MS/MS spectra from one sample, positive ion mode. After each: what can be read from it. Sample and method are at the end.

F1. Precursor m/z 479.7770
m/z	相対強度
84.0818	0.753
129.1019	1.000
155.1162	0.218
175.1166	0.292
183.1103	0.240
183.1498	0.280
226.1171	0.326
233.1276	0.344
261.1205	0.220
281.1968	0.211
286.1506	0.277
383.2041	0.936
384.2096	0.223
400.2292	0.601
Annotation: No confident match or formula. Eluted at 106 s.

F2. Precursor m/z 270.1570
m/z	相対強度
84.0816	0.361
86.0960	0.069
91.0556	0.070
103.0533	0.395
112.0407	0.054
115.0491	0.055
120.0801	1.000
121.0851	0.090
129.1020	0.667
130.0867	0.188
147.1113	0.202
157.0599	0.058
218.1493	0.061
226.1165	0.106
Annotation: Small ions: 157.0599 C6H9N2O3+, 115.0491 C4H7N2O2+, 103.0533 C8H7+, 86.0960 C5H12N+. Eluted at 110 s.

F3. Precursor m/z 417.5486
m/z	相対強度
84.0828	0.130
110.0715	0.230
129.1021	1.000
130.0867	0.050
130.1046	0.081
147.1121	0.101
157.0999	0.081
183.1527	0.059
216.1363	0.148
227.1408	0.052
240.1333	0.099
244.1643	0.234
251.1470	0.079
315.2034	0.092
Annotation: Small ions: 157.0999 C12H13+, 147.1121 C6H15N2O2+. Eluted at 117 s.

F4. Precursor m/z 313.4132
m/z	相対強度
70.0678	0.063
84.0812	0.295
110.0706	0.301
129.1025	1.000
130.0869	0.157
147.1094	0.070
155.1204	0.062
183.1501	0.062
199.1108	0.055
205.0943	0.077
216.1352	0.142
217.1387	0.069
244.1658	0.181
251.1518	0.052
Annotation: Small ions: 110.0706 C5H8N3+, 84.0812 C5H10N+. Eluted at 119 s.

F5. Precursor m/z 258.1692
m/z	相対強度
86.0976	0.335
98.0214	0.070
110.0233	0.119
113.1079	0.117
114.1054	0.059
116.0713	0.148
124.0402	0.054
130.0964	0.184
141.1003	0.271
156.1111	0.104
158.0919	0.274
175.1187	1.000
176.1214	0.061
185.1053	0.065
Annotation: Small ions: 116.0713 C5H10NO2+, 113.1079 C6H13N2+. Eluted at 126 s.

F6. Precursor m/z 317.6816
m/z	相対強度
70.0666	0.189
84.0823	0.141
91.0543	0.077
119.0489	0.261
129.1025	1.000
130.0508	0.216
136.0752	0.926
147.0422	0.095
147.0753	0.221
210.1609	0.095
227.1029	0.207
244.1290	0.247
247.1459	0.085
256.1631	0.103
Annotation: Small ions: 91.0543 C7H7+. Eluted at 130 s.

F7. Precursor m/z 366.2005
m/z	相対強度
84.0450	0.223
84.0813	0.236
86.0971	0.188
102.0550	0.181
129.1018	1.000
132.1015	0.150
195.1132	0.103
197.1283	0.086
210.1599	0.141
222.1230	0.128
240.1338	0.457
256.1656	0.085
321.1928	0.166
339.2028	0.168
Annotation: Small ions: 102.0550 C4H8NO2+, 86.0971 C5H12N+, 84.0813 C5H10N+, 84.0450 C4H6NO+. Eluted at 136 s.

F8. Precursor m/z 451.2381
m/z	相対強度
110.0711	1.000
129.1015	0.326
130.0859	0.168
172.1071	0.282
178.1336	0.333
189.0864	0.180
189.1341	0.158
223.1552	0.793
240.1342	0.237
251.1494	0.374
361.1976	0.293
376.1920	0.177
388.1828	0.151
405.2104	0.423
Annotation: Small ions: 172.1071 C7H14N3O2+. Eluted at 137 s.

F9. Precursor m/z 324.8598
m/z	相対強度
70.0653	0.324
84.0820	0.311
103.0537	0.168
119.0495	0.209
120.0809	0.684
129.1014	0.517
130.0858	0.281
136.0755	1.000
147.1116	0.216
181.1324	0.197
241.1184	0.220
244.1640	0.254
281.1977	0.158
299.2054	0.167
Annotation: Small ions: 103.0537 C8H7+, 70.0653 C4H8N+. Eluted at 145 s.

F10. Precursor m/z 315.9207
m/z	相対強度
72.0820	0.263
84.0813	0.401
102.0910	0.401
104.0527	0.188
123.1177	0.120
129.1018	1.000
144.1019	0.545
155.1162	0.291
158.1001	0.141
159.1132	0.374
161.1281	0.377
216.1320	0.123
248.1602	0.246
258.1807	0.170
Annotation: Small ions: 84.0813 C5H10N+. Eluted at 146 s.

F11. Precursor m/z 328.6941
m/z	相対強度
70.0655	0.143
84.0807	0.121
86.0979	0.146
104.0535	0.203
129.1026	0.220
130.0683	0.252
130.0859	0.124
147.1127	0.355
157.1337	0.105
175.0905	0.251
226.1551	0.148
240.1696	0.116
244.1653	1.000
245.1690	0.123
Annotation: Small ions: 84.0807 C5H10N+, 70.0655 C4H8N+. Eluted at 146 s.

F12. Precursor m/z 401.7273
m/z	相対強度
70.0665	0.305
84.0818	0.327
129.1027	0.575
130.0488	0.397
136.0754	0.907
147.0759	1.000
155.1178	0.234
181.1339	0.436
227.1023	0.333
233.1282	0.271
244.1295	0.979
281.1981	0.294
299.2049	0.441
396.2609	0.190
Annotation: Small ions: 155.1178 C8H15N2O+, 147.0759 C5H11N2O3+, 130.0488 C5H8NO3+. Eluted at 150 s.

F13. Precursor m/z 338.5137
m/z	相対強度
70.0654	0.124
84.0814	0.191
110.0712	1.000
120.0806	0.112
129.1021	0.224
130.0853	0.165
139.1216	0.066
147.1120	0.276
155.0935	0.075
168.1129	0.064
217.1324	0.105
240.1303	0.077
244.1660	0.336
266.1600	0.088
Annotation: Small ions: 84.0814 C5H10N+, 70.0654 C4H8N+. Eluted at 151 s.

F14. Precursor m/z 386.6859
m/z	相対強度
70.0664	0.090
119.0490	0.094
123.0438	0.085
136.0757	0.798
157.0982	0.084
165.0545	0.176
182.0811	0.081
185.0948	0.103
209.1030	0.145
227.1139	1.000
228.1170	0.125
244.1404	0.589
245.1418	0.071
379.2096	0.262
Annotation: Small ions: 136.0757 C8H10NO+. Eluted at 153 s.

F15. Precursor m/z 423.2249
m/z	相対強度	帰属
86.0971	0.678	C5H12N+
101.0715	0.115	C4H9N2O+
131.1178	0.957	C6H15N2O+
136.0753	0.442	C8H10NO+
152.1071	0.143	C9H14NO+
165.0545	0.215	C9H9O3+
182.0810	0.592	C9H12NO3+
208.0969	0.388	C11H14NO3+
225.1235	0.197	C11H17N2O3+
242.1494	0.247	C11H20N3O3+
247.1077	0.474	C13H15N2O3+
292.1294	1.000	C14H18N3O4+
293.1148	0.496
310.1394	0.100	C14H20N3O5+
Annotation: [M+H]+ of C20H30N4O6; a weak lead is Leu-Gln-Tyr, CC(C)CC(N)C(=O)NC(CCC(N)=O)C(=O)NC(Cc1ccc(O)cc1)C(=O)O or something close to it. Eluted at 153 s.
Ranked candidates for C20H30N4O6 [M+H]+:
- Leu-Gln-Tyr, CC(C)CC(N)C(=O)NC(CCC(N)=O)C(=O)NC(Cc1ccc(O)cc1)C(=O)O 0.41
- Ile-Gln-Tyr, CCC(C)C(N)C(=O)NC(CCC(N)=O)C(=O)NC(Cc1ccc(O)cc1)C(=O)O 0.16
- other 0.43

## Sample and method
Sample origin: Mus musculus
Mass spectrometer: impact
Sample: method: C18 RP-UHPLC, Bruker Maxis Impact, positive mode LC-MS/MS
Tags: GNPS, Metabolomics, mus musculus
MassIVE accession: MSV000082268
